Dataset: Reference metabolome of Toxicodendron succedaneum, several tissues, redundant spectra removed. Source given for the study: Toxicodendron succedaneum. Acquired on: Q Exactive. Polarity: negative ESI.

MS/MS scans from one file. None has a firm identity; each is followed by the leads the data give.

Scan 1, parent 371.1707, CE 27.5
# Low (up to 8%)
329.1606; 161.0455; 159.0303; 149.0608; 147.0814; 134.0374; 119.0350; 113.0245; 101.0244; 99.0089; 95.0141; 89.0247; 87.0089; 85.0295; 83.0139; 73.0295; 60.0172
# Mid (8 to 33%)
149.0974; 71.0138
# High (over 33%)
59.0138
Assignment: C18H27O8-; most likely C18H28O8 as [M-H]-. No structure assigned.
Assigned peaks: 329.1606 C16H25O7-; 161.0455 C6H9O5-; 149.0974 C10H13O-; 113.0245 C5H5O3-; 101.0244 C4H5O3-; 85.0295 C4H5O2-; 73.0295 C3H5O2-; 71.0138 C3H3O2-; 59.0138 C2H3O2-

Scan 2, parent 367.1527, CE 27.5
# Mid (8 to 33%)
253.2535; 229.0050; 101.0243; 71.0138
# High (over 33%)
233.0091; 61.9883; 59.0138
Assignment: By mass alone: 101.0243 C4H5O3-, 71.0138 C3H3O2-, 59.0138 C2H3O2-.

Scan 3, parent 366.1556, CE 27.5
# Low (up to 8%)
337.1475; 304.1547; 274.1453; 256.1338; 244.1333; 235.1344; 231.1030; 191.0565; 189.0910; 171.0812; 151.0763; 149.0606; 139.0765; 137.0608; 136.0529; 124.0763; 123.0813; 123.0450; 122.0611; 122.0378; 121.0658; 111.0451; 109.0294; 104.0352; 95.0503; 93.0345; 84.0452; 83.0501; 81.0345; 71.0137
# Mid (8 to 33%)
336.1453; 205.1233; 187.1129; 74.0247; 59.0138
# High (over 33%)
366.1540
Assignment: Losses from the precursor: CH2O to 336.1453. Candidate ion formulas, none certain: C18H24NO7- (score 0.89, explains 100%). Top candidate: [M-H]- of C18H25NO7. Under C18H24NO7-: assigned ions: 336.1453 C17H22NO6-, 274.1453 C16H20NO3-, 256.1338 C16H18NO2-, 235.1344 C14H19O3-, 231.1030 C14H15O3-, 205.1233 C13H17O2-, 191.0565 C7H11O6-, 187.1129 C13H15O-, 171.0812 C12H11O-, 151.0763 C9H11O2-, 149.0606 C9H9O2-, 139.0765 C8H11O2-, 137.0608 C8H9O2-, 124.0763 C7H10NO-, 123.0813 C8H11O-, 123.0450 C7H7O2-, 122.0611 C7H8NO-, 121.0658 C8H9O-, 111.0451 C6H7O2-, 109.0294 C6H5O2-, 104.0352 C3H6NO3-, 95.0503 C6H7O-, 93.0345 C6H5O-, 84.0452 C4H6NO-, 83.0501 C5H7O-, 81.0345 C5H5O-, 74.0247 C2H4NO2-, 71.0137 C3H3O2-, 59.0138 C2H3O2-.
